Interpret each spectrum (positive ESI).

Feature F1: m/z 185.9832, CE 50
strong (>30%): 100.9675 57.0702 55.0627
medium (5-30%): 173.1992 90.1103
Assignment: Reads as inorganic or metal-containing ion. A better scan would help confirm this. Retention time: 1.6 min.

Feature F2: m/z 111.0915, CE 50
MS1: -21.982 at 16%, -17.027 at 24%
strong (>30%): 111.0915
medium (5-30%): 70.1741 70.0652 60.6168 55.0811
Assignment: Composition C6H11N2+; not identified further. A better scan would help confirm this. Retention time: 1.7 min.
Fragment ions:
111.0915 = C6H11N2+ precursor
70.0652 = C4H8N+ (loss of C2H3N)

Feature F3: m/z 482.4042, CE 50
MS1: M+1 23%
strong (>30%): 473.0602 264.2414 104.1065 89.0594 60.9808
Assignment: Best ion formula, uncertain: C25H56NO7+. A better scan would help confirm this. Some main peaks are unassigned, so the spectrum may be mixed. Retention time: 1.7 min.

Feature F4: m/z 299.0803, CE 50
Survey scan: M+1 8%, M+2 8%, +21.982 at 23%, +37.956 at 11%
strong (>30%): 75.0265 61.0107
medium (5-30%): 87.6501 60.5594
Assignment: Composition C11H15N4O4S+; not identified further. Retention time: 1.7 min.
Fragment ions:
75.0265 = C3H7S+
61.0107 = C2H5S+

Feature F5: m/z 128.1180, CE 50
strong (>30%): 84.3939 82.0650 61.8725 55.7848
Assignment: Composition C6H14N3+; not identified further. A better scan would help confirm this. Retention time: 1.7 min.

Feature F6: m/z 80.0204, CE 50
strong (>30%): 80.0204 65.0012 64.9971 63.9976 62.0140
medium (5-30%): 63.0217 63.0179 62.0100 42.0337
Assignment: No confident match or formula. The spectrum may be mixed. Retention time: 1.6 min.

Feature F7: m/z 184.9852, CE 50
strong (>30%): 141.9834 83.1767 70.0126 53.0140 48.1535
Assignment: Reads as inorganic or metal-containing ion. A better scan would help confirm this. Retention time: 1.7 min.

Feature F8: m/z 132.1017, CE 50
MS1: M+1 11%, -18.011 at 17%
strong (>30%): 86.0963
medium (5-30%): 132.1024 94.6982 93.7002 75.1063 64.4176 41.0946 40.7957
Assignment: [M+H]+ of C6H13NO2; a weak lead is Leucine, CC(C)CC(N)C(=O)O or something close to it. A better scan would help confirm this. Retention time: 1.6 min.
Fragment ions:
132.1024 = C6H14NO2+ precursor
86.0963 = C5H12N+ (loss of CH2O2)
Chance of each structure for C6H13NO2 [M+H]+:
Leucine, CC(C)CC(N)C(=O)O: 0.61
other: 0.39

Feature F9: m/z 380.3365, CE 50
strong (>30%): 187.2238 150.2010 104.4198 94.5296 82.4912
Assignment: Best ion formula, uncertain: C20H46NO5+. A better scan would help confirm this. Some main peaks are unassigned, so the spectrum may be mixed. Retention time: 1.7 min.

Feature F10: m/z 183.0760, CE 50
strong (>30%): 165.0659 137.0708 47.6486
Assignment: Ion C8H11N2O3+, likely [M+H]+ of C8H10N2O3; structure open. The spectrum may be mixed. Retention time: 1.7 min.
Fragment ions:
165.0659 = C8H9N2O2+ (loss of H2O)
137.0708 = C7H9N2O+ (loss of CH2O2)

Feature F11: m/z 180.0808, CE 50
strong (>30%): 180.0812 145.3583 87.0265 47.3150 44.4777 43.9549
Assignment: Best ion formula, uncertain: C13H10N+. May be an in-source fragment. Some main peaks are unassigned, so the spectrum may be mixed. Retention time: 1.7 min.

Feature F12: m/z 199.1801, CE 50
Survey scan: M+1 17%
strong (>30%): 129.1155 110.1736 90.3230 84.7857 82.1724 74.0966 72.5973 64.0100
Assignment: Best ion formula, uncertain: C11H23N2O+. Some main peaks are unassigned, so the spectrum may be mixed. Retention time: 1.7 min.

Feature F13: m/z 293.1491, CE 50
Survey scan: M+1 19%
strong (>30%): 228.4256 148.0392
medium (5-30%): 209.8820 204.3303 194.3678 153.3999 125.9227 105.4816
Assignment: Best ion formula, uncertain: C15H21N2O4+. Some main peaks are unassigned, so the spectrum may be mixed. Retention time: 1.7 min.

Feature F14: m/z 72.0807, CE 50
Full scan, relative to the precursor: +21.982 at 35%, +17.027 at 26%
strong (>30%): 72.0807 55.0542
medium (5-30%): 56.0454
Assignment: Composition C4H10N+; not identified further. Retention time: 1.6 min.
Fragment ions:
72.0807 = C4H10N+ precursor
55.0542 = C4H7+ (loss of NH3)

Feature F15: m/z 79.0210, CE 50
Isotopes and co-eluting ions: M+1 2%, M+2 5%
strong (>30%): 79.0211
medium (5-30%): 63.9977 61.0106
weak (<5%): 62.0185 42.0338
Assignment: [M+H]+ of C2H6OS, probably Dimethyl sulfoxide, C[S+](C)[O-]. Retention time: 1.7 min.
Fragment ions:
79.0211 = C2H7OS+ precursor
61.0106 = C2H5S+ (loss of H2O)
Chance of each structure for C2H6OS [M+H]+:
Dimethyl sulfoxide, C[S+](C)[O-]: 0.90
other: 0.10

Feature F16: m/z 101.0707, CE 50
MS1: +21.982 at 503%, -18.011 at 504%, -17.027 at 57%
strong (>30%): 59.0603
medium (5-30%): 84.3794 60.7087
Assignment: Composition C4H9N2O+; not identified further. A better scan would help confirm this. Retention time: 1.7 min.
Fragment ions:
59.0603 = C2H7N2+ (loss of C2H2O)

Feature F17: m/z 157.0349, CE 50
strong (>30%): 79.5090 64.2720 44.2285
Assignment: Best ion formula, uncertain: C4H13O2S2+. A better scan would help confirm this. Some main peaks are unassigned, so the spectrum may be mixed. Retention time: 1.7 min.

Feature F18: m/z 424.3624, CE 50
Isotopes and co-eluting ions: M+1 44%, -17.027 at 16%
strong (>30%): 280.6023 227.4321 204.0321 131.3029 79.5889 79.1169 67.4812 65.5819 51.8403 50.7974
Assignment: Best ion formula, uncertain: C22H50NO6+. A better scan would help confirm this. Some main peaks are unassigned, so the spectrum may be mixed. Retention time: 1.7 min.

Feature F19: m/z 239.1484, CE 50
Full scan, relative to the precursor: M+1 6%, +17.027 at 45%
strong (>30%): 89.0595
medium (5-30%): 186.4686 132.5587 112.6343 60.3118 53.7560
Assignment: Composition C10H23O6+; not identified further. A better scan would help confirm this. Some main peaks are unassigned, so the spectrum may be mixed. Retention time: 1.7 min.

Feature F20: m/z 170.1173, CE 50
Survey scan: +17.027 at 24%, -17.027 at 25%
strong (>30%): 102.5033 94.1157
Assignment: Composition C9H16NO2+; not identified further. A better scan would help confirm this. Some main peaks are unassigned, so the spectrum may be mixed. Retention time: 1.7 min.

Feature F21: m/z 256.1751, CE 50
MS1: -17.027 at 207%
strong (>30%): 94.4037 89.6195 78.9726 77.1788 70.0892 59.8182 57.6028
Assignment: Best ion formula, uncertain: C10H26NO6+. A better scan would help confirm this. Some main peaks are unassigned, so the spectrum may be mixed. Retention time: 1.6 min.

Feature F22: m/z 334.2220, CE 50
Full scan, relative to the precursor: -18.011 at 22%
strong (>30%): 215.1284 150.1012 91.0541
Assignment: Best ion formula, uncertain: C16H32NO6+. Another ion of the same compound would help confirm this. Retention time: 1.7 min.
Fragment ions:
215.1284 = C11H19O4+
91.0541 = C7H7+

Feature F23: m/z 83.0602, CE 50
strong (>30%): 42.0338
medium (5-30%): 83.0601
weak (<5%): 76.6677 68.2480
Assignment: Composition C4H7N2+; not identified further. A better scan would help confirm this. Retention time: 1.7 min.
Fragment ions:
83.0601 = C4H7N2+ precursor
42.0338 = C2H4N+ (loss of C2H3N)

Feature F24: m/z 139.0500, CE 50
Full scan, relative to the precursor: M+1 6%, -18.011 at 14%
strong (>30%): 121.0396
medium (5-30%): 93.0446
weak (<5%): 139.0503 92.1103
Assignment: Ion C6H7N2O2+, likely [M+H]+ of C6H6N2O2; structure open. Retention time: 1.7 min.
Fragment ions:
139.0503 = C6H7N2O2+ precursor
121.0396 = C6H5N2O+ (loss of H2O)
93.0446 = C5H5N2+ (loss of CH2O2)
Chance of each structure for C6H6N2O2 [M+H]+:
Nicoxamat, O=C(NO)c1cccnc1: 0.35
Urocanic acid, O=C(O)C=Cc1cnc[nH]1: 0.11
O=C(CO)c1cnccn1 (in silico): 0.03
other: 0.51

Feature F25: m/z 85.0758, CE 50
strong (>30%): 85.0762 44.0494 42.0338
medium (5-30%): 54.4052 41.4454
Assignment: Composition C4H9N2+; not identified further. Retention time: 1.7 min.
Fragment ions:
85.0762 = C4H9N2+ precursor
44.0494 = C2H6N+ (loss of C2H3N)
42.0338 = C2H4N+ (loss of C2H5N)

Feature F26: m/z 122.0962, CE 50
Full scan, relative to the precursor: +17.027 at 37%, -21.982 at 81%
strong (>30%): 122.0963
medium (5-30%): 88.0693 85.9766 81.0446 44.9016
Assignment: Best ion formula, uncertain: C8H12N+. Retention time: 1.6 min.

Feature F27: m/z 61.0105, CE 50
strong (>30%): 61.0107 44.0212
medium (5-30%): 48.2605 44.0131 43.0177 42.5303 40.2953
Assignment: Composition C2H5S+; not identified further. Another ion of the same compound would help confirm this. The spectrum may be mixed. Retention time: 1.7 min.

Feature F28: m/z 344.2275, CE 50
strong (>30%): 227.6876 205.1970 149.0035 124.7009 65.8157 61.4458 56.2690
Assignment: Best ion formula, uncertain: C14H34NO8+. A better scan would help confirm this. Some main peaks are unassigned, so the spectrum may be mixed. Retention time: 1.7 min.

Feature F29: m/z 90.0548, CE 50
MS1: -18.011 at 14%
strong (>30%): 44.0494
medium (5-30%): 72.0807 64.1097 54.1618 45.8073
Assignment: Composition C3H8NO2+; not identified further. Class: Carboxylic acids and derivatives. May be an in-source fragment. Retention time: 1.6 min.
Fragment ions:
44.0494 = C2H6N+ (loss of CH2O2)

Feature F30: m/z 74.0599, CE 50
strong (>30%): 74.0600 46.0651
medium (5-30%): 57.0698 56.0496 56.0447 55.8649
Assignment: Ion C3H8NO+, likely [M+H]+ of C3H7NO; structure open. The spectrum may be mixed. Retention time: 1.7 min.
Fragment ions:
74.0600 = C3H8NO+ precursor
56.0496 = C3H6N+ (loss of H2O)
46.0651 = C2H8N+ (loss of CO)
Chance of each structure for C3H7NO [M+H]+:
Dimethylformamide, CN(C)C=O: 0.49
N-Methylacetamide, CNC(C)=O: 0.11
other: 0.40

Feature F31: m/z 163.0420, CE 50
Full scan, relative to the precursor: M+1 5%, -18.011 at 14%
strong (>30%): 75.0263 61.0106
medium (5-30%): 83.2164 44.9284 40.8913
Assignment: Ion C6H11O3S+, likely [M+H]+ of C6H10O3S; structure open. Retention time: 1.7 min.
Fragment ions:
75.0263 = C3H7S+ (loss of C3H4O3)
61.0106 = C2H5S+
Chance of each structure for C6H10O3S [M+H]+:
CSC(=O)C(C)OC(C)=O: 0.33
other: 0.67

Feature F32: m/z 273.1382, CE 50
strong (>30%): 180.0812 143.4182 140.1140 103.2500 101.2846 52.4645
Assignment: Composition C19H17N2+; not identified further. A better scan would help confirm this. Some main peaks are unassigned, so the spectrum may be mixed. Retention time: 1.7 min.

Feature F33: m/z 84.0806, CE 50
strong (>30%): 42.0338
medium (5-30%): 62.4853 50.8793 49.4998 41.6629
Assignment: Composition C5H10N+; not identified further. A better scan would help confirm this. Retention time: 1.6 min.
Fragment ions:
42.0338 = C2H4N+ (loss of C3H6)

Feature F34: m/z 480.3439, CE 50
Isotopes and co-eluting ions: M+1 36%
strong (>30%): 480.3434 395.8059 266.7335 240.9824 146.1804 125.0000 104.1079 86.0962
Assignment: Ion C24H51NO6P+, likely [M+H]+ of C24H50NO6P; structure open. Retention time: 1.6 min.

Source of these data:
Mass spectrometer: Thermo Orbitrap Exploris 240
Run type: pooled QC
Sample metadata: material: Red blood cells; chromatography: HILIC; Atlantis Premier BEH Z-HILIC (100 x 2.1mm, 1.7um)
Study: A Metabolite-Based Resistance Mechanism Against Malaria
